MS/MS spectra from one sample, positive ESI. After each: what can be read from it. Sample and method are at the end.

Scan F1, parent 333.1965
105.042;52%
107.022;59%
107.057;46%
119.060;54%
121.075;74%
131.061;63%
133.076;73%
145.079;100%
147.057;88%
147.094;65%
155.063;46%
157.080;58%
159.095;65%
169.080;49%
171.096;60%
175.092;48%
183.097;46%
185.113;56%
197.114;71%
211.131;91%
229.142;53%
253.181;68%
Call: Small ions: 133.076 C8H9N2+, 131.061 C8H7N2+. No formula scored well. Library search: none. RT = 228 s

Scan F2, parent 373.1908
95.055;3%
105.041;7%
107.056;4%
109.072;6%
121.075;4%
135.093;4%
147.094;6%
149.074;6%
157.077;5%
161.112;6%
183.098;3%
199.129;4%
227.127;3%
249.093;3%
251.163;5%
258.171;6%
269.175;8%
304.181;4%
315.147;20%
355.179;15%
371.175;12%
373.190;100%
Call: Mass differences fit H2O to 355.179. No formula scored well. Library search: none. RT = 228 s

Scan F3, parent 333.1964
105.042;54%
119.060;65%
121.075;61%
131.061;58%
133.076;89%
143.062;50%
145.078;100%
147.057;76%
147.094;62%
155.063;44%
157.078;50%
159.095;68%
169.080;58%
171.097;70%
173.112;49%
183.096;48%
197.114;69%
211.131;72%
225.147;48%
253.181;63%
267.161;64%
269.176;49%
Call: Small ions: 133.076 C8H9N2+, 131.061 C8H7N2+. No formula scored well. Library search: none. RT = 229 s

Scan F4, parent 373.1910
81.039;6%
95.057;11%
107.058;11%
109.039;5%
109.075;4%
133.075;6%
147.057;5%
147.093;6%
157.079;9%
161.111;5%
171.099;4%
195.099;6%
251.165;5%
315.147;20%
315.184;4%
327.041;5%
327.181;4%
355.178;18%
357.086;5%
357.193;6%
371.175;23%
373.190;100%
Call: No formula scored well. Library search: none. RT = 229 s

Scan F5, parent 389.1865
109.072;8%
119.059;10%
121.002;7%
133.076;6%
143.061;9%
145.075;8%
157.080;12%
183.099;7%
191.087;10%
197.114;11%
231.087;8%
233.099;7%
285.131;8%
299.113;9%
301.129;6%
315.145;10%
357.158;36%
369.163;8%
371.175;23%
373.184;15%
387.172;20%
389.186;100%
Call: Tentative composition C24H25N2O3+. This scan alone may not settle the call. RT = 230 s

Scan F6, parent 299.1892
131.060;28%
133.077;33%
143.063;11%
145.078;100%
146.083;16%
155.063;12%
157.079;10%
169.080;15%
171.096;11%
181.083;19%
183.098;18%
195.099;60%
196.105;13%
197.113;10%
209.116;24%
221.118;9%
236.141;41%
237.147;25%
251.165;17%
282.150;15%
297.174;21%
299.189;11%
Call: No formula scored well. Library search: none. RT = 230 s

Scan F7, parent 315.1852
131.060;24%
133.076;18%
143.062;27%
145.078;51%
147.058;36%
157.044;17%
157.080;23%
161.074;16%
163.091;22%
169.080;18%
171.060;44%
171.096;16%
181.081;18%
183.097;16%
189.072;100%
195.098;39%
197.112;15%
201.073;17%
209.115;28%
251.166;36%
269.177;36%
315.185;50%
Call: Small ions: 133.076 C8H9N2+, 131.060 C8H7N2+. No formula scored well. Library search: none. RT = 231 s

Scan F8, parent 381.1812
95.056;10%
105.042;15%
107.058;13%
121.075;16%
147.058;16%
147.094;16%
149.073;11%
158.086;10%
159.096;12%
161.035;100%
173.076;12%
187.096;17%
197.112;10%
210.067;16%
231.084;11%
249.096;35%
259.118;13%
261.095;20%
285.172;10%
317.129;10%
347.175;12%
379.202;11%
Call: Tentative composition C22H25N2O4+. RT = 233 s

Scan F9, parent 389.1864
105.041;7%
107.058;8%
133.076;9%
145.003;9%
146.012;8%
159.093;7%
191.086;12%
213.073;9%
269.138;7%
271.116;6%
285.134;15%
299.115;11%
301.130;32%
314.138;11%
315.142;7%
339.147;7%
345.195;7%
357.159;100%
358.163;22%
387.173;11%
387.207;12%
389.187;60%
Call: Tentative composition C24H25N2O3+. This scan alone may not settle the call. RT = 236 s

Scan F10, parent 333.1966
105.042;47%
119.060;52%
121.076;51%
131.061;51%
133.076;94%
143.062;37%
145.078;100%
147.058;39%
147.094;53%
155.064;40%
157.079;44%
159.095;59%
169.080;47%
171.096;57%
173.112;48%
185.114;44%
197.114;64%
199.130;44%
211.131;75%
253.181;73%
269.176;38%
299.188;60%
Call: Tentative composition C22H25N2O+. This ion alone may not settle the call. Some main peaks are unassigned, so the spectrum may be mixed. RT = 236 s

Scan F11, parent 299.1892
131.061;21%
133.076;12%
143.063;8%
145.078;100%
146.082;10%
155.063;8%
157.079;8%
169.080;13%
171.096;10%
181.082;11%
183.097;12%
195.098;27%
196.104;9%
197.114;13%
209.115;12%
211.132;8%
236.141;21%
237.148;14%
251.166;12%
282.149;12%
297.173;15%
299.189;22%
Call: No formula scored well. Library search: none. RT = 236 s

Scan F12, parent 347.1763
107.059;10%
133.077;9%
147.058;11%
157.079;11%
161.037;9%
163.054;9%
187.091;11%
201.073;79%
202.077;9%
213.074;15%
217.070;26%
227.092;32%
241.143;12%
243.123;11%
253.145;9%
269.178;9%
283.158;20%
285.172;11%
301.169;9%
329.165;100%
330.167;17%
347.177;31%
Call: Mass differences fit H2O to 329.165. No formula scored well. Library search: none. RT = 237 s

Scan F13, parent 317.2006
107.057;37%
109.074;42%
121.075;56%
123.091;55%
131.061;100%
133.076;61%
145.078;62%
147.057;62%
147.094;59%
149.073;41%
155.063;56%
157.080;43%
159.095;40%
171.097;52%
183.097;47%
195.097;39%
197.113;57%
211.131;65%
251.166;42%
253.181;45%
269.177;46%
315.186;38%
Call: Small ions: 133.076 C8H9N2+, 131.061 C8H7N2+. No formula scored well. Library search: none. RT = 237 s

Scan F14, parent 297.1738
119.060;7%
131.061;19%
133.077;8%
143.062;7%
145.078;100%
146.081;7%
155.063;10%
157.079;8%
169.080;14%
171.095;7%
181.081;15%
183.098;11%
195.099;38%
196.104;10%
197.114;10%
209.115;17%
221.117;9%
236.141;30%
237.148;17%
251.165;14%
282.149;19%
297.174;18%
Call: No formula scored well. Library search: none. RT = 238 s

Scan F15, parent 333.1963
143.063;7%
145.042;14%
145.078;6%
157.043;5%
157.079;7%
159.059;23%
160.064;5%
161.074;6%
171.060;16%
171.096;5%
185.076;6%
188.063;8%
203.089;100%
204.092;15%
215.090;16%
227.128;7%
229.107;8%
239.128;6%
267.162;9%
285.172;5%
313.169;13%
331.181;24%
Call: Formula candidates: C14H29N4O3S+ (51% of fragment height). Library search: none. RT = 238 s

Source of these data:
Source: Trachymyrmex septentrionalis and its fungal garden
MS platform: impact HD
Study design: Extracts of Trachymyrmex septentrionalis fungus gardens were collected on sampling trips in New Jersey (2017) and North Carolina (2019) and profiled by LC-MS/MS. The design is observational, comparing sampling region and garden chamber, with blanks, QC and standards included.
Latitude and longitude as deposited: 34.59 N, 78.45 W
Extract: dichloromethane:methanol 2:1
Material: fungus garden
Title: Trachymyrmex septentrionalis fungus gardens - NJ2017-NC2019
MassIVE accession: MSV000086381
